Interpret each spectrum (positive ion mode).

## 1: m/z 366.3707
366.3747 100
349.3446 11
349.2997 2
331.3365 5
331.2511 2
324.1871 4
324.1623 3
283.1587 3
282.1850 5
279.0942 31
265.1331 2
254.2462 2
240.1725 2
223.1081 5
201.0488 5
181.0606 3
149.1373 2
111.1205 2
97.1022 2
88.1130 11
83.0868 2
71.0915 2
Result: Precursor loses NH3 to 349.3446. Small ions: 97.1022 C7H13+, 88.1130 C5H14N+. No confident formula. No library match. Observed at 5.4 min.

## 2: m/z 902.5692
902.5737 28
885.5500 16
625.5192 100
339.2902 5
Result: Ion C47H85NO13P+, likely [M+NH4]+ of C47H81O13P; structure open. Likely class: Glycerophospholipids. (p = 0.82). Observed at 5.4 min.
Fragment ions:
  339.2902 C21H39O3+
  885.5500 C47H82O13P+ loss of NH3
  902.5737 C47H85NO13P+ (precursor)

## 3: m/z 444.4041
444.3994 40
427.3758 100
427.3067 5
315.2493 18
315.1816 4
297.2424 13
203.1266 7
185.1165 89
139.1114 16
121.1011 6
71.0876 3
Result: Ion formula C26H54NO4+; adduct and structure open. Another ion of the same compound would help confirm this. Observed at 5.4 min.

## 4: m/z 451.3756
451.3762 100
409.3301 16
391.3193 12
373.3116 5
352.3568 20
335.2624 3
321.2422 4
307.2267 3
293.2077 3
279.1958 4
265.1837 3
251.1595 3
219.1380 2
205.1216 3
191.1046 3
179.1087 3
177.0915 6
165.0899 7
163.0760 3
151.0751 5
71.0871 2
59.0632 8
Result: Precursor loses C3H6 to 409.3301. No confident formula. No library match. Observed at 5.5 min.

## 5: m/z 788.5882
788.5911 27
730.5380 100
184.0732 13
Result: Best ion formula, uncertain: C42H83N3O8P+. (p = 0.58). Observed at 5.6 min.
Fragment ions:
  184.0732 C5H15NO4P+
  730.5380 C40H77NO8P+ loss of C2H6N2
  788.5911 C42H83N3O8P+ (precursor)
Ranked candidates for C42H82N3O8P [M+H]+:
  CCCCCCCCCCCCCCCC(=O)OCC(COP(=O)([O-])OCC[N+](C)(C)C)OC(=O)CCCCCCCCCCCCC1(CCCC)N=N1 (0.14)
  CCCCCCCCCCCCCCCCCC(=O)OCC(COP(=O)([O-])OCC[N+](C)(C)C)OC(=O)CCCCCCCCCCC1(CCCC)N=N1 (0.05)
  CCCCCCCCCCCCCCCCCC(=O)OCC(COP(=O)([O-])OCC[N+](C)(C)C)OC(=O)CCCCC1(CCCCCCCCCC)N=N1 (0.03)
  not listed (0.78)

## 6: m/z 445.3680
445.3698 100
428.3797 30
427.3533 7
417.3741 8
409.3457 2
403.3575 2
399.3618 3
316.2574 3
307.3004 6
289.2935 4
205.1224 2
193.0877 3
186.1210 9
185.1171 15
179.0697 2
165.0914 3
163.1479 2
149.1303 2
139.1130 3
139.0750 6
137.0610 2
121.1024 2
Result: Best ion formula, uncertain: C29H49O3+. A better scan would help confirm this. Observed at 5.6 min.

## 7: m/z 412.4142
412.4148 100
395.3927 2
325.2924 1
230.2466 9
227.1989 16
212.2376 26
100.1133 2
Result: Ion C26H54NO2+, likely [M+H]+ of C26H53NO2; structure open. Likely class: Fatty Acyls. A better scan would help confirm this. (p = 0.90). Observed at 5.7 min.
Fragment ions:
  212.2376 C14H30N+
  412.4148 C26H54NO2+ (precursor)
Ranked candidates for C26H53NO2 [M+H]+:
  N-dodecyl-N-(2-hydroxyethyl)dodecanamide, CCCCCCCCCCCCN(CCO)C(=O)CCCCCCCCCCC (0.16)
  CCCCCCCCCCCCNCCOC(=O)CCCCCCCCCCC (in silico) (0.05)
  not listed (0.79)

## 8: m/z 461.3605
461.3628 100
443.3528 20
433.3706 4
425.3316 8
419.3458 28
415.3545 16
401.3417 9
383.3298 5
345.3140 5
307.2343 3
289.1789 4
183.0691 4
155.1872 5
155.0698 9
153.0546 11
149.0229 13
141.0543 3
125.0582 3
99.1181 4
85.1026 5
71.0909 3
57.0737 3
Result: Best ion formula, uncertain: C29H49O4+. (p = 0.61). Observed at 5.7 min.
Fragment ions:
  141.0543 C7H9O3+
  149.0229 C8H5O3+
  153.0546 C8H9O3+
  155.0698 C8H11O3+
  289.1789 C18H25O3+
  345.3140 C24H41O+
  383.3298 C27H43O+ loss of C2H6O3
  401.3417 C27H45O2+ loss of C2H4O2
  433.3706 C28H49O3+ loss of CO
  443.3528 C29H47O3+ loss of H2O
  461.3628 C29H49O4+ (precursor)

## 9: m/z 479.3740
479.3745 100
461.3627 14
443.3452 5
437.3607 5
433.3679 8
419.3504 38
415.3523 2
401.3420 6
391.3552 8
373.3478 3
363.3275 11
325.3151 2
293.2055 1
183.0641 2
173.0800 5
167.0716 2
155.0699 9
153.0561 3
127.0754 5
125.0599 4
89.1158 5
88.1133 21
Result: Ion C29H51O5+, likely [M+H]+ of C29H50O5; structure open. (p = 0.81). Observed at 5.7 min.
Fragment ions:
  125.0599 C7H9O2+
  127.0754 C7H11O2+
  155.0699 C8H11O3+
  167.0716 C9H11O3+
  173.0800 C8H13O4+
  363.3275 C24H43O2+
  373.3478 C26H45O+
  391.3552 C26H47O2+ loss of C3H4O3
  401.3420 C27H45O2+ loss of C2H6O3
  419.3504 C27H47O3+ loss of C2H4O2
  433.3679 C28H49O3+ loss of CH2O2
  437.3607 C27H49O4+ loss of C2H2O
  461.3627 C29H49O4+ loss of H2O
  479.3745 C29H51O5+ (precursor)

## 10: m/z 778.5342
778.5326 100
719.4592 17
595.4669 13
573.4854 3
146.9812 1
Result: Best ion formula, uncertain: C42H78NNaO8P+. (p = 0.51). Observed at 5.7 min.
Fragment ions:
  146.9812 C2H5NaO4P+
  719.4592 C39H69NaO8P+ loss of C3H9N
  778.5326 C42H78NNaO8P+ (precursor)

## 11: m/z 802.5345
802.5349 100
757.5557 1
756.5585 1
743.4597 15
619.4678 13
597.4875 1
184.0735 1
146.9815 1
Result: Likely the lipid PC 36:5 (C44H78NO8P, [M+Na]+). (p = 0.86). Observed at 5.7 min.
Fragment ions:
  146.9815 C2H5NaO4P+
  743.4597 C41H69NaO8P+ loss of C3H9N
  802.5349 C44H78NNaO8P+ (precursor)

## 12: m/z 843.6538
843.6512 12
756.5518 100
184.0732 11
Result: Ion C47H92N2O8P+, likely [M+NH4]+ of C47H88NO8P; structure open. (p = 0.82). Observed at 5.7 min.
Fragment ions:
  184.0732 C5H15NO4P+
  756.5518 C42H79NO8P+ loss of C5H13N
  843.6512 C47H92N2O8P+ (precursor)

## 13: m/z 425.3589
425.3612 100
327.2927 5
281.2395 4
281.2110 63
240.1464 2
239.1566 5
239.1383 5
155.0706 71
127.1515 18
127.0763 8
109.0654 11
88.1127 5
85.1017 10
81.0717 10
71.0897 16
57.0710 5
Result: Likely DINCH, CC(C)CCCCCCOC(=O)C1CCCCC1C(=O)OCCCCCCC(C)C (C26H48O4, [M+H]+). Likely class: Fatty Acyls. (p = 0.75). Observed at 5.7 min.
Fragment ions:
  57.0710 C4H9+ (piece *CC(C)C)
  85.1017 C6H13+ (piece *CCCC(C)C)
  109.0654 C7H9O+
  127.0763 C7H11O2+
  155.0706 C8H11O3+
  281.2110 C17H29O3+ (piece *C(=O)C1CCCCC1C(=O)OCCCCCCC(C)C)
  425.3612 C26H49O4+ (precursor)
Ranked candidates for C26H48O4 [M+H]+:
  DINCH, CC(C)CCCCCCOC(=O)C1CCCCC1C(=O)OCCCCCCC(C)C (0.75)
  bis(3,5,5-trimethylhexyl) cyclohexane-1,2-dicarboxylate, CC(CCOC(=O)C1CCCCC1C(=O)OCCC(C)CC(C)(C)C)CC(C)(C)C (0.09)
  not listed (0.16)

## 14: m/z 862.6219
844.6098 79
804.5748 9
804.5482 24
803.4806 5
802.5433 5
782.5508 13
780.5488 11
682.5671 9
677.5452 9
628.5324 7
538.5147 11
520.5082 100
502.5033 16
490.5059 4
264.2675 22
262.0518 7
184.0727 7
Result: A weak lead: Hex2Cer 34:1;O2, C46H87NO13, [M+H]+. (p = 0.65). Observed at 5.9 min.
Fragment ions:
  264.2675 C18H34N+
  520.5082 C34H66NO2+
  682.5671 C40H76NO7+
  780.5488 C40H78NO13+ loss of C6H10
  782.5508 C44H78O11+•
  804.5482 C42H78NO13+ loss of C4H10

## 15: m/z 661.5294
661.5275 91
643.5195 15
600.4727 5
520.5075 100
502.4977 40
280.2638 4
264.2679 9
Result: Likely the lipid PE-Cer 34:1;O2 (C36H73N2O6P, [M+H]+). (p = 0.73). Observed at 5.9 min.
Fragment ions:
  264.2679 C18H34N+
  502.4977 C34H64NO+
  520.5075 C34H66NO2+
  600.4727 C34H67NO5P+ loss of C2H7NO
  643.5195 C36H72N2O5P+ loss of H2O
  661.5275 C36H74N2O6P+ (precursor)

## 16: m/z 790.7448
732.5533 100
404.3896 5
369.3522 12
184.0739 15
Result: Best ion formula, uncertain: C54H96NO2+. Much of the strong signal is not assigned to this ion. Observed at 6.0 min.

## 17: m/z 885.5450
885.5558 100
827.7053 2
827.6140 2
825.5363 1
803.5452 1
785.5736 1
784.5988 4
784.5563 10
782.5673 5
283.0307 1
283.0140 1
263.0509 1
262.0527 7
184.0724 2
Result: Best ion formula, uncertain: C45H83NaO13P+. A better scan would help confirm this. (p = 0.70). Observed at 6.0 min.
Fragment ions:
  184.0724 C9H12O4+•
  885.5558 C45H83NaO13P+ (precursor)

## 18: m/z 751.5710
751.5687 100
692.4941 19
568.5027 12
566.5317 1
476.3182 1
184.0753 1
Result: Ion formula C41H81N2NaO6P+; adduct and structure open. A better scan would help confirm this. Observed at 6.0 min.

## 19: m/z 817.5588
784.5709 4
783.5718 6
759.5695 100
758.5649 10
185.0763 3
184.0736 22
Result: Best ion formula, uncertain: C45H80NNaO8P+. The selected precursor is its M+1 isotope peak. Observed at 6.1 min.

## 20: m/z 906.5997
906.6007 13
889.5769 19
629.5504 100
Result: A weak lead: PI 38:3, C47H85O13P, [M+NH4]+. (p = 0.50). Observed at 6.2 min.
Fragment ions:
  629.5504 C41H73O4+
  889.5769 C47H86O13P+ loss of NH3
  906.6007 C47H89NO13P+ (precursor)

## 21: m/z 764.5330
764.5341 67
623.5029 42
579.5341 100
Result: Best ion formula, uncertain: C42H80KNO6P+. Another ion of the same compound would help confirm this. Observed at 6.3 min.

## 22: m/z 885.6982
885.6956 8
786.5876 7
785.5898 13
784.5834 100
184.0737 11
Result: A weak lead: PC 42:3, C50H94NO8P, [M+NH4]+. A better scan would help confirm this. (p = 0.68). Observed at 6.4 min.
Fragment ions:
  184.0737 C5H15NO4P+
  784.5834 C44H83NO8P+

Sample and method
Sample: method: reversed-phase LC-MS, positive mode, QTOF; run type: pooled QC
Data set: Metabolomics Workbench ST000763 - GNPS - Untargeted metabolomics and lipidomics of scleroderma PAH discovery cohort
